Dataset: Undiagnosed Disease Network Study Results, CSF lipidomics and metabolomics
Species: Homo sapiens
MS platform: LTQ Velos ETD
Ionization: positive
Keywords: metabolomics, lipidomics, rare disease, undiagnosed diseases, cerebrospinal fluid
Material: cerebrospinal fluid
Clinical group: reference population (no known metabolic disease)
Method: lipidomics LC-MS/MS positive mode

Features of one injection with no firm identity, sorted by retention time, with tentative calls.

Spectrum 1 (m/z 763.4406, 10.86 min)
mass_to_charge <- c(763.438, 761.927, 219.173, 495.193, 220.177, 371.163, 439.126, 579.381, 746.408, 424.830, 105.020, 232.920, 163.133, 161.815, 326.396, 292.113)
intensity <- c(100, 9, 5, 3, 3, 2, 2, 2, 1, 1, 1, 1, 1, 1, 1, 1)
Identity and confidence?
Ion formula probably C44H60N4NaO6+. This ion alone may not settle the call.
Assigned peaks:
- 763.438: precursor
- 746.408: C44H57N3NaO6+ (NH3 lost)
- 220.177: C11H23N3Na+
- 163.133: C8H19O3+

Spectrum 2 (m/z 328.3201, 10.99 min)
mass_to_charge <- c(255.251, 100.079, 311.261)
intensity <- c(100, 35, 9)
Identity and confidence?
Ion formula probably C20H42NO2+. This scan alone may not settle the call. Much of the strong signal is not assigned to this ion.

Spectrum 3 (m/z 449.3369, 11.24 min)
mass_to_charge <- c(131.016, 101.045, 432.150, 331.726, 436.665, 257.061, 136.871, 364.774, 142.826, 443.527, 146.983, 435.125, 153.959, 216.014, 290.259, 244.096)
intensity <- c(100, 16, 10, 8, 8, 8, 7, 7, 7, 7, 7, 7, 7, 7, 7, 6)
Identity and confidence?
Ion formula probably C26H45N2O4+. This scan alone may not settle the call. Much of the strong signal is not assigned to this ion.

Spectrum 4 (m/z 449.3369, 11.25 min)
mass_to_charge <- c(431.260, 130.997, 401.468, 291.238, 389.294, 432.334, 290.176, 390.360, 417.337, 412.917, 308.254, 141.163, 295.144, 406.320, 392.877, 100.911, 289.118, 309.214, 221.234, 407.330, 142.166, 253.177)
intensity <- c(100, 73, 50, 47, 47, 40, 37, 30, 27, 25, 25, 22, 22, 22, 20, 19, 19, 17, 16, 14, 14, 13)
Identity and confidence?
Ion formula probably C26H45N2O4+. This scan alone may not settle the call.

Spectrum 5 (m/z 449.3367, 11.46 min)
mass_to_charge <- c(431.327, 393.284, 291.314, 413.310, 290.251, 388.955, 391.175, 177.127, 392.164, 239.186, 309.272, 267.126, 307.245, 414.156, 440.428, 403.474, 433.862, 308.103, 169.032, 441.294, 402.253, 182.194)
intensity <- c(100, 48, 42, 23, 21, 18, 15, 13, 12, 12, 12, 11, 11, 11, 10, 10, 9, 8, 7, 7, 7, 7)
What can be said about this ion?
Ion formula probably C26H45N2O4+.
Assigned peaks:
- 431.327: C26H43N2O3+ (H2O lost)
- 307.245: C23H31+
- 290.251: C19H32NO+
- 177.127: C12H17O+

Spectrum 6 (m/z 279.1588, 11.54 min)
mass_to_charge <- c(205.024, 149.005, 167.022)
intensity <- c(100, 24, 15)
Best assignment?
The ion is C16H23O4+. This scan alone may not settle the call. Much of the strong signal is not assigned to this ion.

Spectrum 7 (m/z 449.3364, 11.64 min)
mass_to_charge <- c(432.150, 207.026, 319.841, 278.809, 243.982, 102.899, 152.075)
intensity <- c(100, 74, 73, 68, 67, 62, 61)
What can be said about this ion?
Ion formula probably C26H45N2O4+. This scan alone may not settle the call. Much of the strong signal is not assigned to this ion.

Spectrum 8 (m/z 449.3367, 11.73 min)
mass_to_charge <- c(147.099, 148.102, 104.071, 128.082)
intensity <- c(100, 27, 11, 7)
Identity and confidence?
Ion formula probably C26H45N2O4+. This scan alone may not settle the call. Much of the strong signal is not assigned to this ion.

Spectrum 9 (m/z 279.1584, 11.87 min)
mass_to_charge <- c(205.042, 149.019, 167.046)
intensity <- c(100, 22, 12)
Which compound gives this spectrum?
Ion formula probably C16H23O4+. Much of the strong signal is not assigned to this ion.

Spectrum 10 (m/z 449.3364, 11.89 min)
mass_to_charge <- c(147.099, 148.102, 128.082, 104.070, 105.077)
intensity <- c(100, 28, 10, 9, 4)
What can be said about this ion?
Ion formula probably C26H45N2O4+. This scan alone may not settle the call. Much of the strong signal is not assigned to this ion.

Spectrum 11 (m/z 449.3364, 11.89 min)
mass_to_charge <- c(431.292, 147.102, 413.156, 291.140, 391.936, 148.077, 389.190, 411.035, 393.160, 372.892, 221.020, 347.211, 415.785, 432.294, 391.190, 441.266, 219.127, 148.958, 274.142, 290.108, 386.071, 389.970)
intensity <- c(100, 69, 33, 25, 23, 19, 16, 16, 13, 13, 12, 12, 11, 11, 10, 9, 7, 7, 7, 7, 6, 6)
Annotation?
Ion formula probably C26H45N2O4+. This scan alone may not settle the call.

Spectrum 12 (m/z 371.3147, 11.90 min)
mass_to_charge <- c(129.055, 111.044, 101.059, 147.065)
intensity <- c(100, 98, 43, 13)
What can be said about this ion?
Tentatively Di(2-ethylhexyl) adipate, CCCCC(CC)COC(=O)CCCCC(=O)OCC(CC)CCCC (C22H42O4, [M+H]+). Likely class: Fatty Acyls. This scan alone may not settle the call.
Ranked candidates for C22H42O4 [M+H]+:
- 52% Di(2-ethylhexyl) adipate, CCCCC(CC)COC(=O)CCCCC(=O)OCC(CC)CCCC
- 9% Dioctyl adipate, CCCCCCCCOC(=O)CCCCC(=O)OCCCCCCCC
- 39% not listed
Assigned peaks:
- 147.065: C6H11O4+
- 129.055: C6H9O3+
- 111.044: C6H7O2+
- 101.059: C5H9O2+

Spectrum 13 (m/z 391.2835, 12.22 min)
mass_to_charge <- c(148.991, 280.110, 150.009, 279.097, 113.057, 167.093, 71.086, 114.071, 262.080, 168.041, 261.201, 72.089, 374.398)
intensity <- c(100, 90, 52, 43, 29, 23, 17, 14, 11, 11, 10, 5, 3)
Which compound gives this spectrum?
Ion formula probably C24H39O4+. This scan alone may not settle the call. Much of the strong signal is not assigned to this ion.

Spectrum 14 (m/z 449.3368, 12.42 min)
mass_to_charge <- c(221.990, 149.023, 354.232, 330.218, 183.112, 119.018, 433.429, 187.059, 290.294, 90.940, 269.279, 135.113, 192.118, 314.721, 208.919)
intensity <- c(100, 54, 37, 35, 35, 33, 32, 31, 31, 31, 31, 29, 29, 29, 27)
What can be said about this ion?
Ion formula probably C26H45N2O4+. This scan alone may not settle the call.

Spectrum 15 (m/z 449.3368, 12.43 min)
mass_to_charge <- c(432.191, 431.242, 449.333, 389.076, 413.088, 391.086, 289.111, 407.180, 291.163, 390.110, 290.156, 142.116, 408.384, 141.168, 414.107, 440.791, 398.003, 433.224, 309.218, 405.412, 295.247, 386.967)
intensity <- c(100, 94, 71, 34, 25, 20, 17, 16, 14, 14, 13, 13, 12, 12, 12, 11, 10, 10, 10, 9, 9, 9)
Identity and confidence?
Ion formula probably C26H45N2O4+. This scan alone may not settle the call. Much of the strong signal is not assigned to this ion.

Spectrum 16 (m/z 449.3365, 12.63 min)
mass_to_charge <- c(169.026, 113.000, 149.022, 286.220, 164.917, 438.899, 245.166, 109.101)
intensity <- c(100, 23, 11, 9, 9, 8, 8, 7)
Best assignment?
Ion formula probably C26H45N2O4+. This scan alone may not settle the call.
Assigned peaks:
- 245.166: C15H21N2O+
- 169.026: C6H5N2O4+
- 149.022: C8H5O3+
- 113.000: C3HN2O3+
- 109.101: C8H13+

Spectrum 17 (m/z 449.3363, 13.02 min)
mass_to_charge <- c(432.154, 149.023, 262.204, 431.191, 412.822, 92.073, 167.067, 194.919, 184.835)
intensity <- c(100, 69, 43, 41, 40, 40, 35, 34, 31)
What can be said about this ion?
Ion formula probably C26H45N2O4+. This scan alone may not settle the call.

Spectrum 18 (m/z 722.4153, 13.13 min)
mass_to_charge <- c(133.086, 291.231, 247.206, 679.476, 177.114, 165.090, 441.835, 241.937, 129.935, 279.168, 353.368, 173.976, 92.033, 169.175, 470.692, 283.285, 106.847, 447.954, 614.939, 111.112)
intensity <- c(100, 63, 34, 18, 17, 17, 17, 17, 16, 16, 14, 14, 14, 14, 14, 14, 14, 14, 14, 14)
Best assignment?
Formula candidates: C35H64NO12S+ (score 0.11, explains 61%).

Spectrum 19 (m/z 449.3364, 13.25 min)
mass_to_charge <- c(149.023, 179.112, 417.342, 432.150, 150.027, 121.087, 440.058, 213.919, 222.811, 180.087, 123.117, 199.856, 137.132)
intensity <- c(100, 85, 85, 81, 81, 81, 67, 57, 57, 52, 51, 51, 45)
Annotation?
The ion is C26H45N2O4+. This scan alone may not settle the call.

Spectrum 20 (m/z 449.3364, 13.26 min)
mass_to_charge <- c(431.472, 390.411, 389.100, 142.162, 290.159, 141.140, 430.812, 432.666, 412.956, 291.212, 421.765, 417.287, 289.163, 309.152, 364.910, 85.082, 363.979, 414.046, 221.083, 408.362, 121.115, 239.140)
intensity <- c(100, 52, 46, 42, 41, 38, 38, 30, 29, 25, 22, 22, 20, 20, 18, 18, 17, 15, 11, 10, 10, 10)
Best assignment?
The ion is C26H45N2O4+. This scan alone may not settle the call. Much of the strong signal is not assigned to this ion.

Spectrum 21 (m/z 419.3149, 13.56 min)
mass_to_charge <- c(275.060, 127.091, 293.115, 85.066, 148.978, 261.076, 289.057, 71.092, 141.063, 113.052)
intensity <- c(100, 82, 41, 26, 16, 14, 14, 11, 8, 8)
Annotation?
Ion formula probably C26H43O4+. This scan alone may not settle the call. Much of the strong signal is not assigned to this ion.

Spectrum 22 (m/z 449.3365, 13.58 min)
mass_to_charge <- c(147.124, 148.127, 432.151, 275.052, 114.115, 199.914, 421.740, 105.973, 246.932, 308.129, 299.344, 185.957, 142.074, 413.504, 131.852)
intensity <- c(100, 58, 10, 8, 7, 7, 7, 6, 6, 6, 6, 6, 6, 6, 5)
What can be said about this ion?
Ion formula probably C26H45N2O4+. This scan alone may not settle the call. Much of the strong signal is not assigned to this ion.
